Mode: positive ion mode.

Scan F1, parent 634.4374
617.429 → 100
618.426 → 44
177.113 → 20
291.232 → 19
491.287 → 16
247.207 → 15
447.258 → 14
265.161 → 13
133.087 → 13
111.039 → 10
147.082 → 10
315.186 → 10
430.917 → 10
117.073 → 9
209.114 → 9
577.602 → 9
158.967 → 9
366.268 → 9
Tentative composition C29H64NO13+. This spectrum alone may not be enough to confirm it. Retention 6.3 min.

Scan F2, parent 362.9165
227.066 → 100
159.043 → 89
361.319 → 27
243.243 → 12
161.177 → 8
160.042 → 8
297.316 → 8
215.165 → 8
Likely inorganic or metal-containing ion. A better scan would help confirm this. Retention 12.4 min.

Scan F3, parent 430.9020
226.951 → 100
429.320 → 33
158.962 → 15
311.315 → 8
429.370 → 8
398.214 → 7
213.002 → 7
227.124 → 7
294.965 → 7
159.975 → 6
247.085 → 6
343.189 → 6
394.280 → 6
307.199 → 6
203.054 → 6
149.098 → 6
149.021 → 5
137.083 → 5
Likely inorganic or metal-containing ion. A better scan would help confirm this. Retention 10.9 min.

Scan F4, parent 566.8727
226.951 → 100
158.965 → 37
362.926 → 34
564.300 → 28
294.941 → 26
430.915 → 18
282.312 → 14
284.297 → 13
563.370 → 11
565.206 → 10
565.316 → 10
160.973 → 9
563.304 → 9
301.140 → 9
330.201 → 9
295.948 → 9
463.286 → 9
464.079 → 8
Likely inorganic or metal-containing ion. A better scan would help confirm this. Retention 11.0 min.

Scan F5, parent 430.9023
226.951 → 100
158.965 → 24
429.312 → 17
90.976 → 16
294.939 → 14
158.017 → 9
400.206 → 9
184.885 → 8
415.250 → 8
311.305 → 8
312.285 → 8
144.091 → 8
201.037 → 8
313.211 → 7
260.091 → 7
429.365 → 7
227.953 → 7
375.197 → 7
Likely inorganic or metal-containing ion. A better scan would help confirm this. Retention 10.5 min.

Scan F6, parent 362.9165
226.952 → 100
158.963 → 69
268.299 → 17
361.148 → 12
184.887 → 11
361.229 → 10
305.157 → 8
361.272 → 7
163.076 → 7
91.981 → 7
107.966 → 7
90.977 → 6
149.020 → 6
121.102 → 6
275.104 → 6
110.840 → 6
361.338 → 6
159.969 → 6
Likely inorganic or metal-containing ion. Retention 10.4 min.

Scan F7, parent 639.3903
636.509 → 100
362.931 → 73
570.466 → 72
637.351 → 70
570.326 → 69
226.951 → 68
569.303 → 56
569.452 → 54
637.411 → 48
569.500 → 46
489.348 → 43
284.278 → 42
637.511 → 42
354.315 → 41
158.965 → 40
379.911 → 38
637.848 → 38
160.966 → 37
Tentative composition C36H56NaO8+. A better scan would help confirm this. Retention 11.1 min.

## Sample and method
Organism: Cyanobacteria
Mass spectrometer: maXis
Preparation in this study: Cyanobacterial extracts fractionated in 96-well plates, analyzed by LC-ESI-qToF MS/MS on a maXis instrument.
This injection: method: LC-ESI-qToF MS/MS, maXis
Project: Cyanobacteria
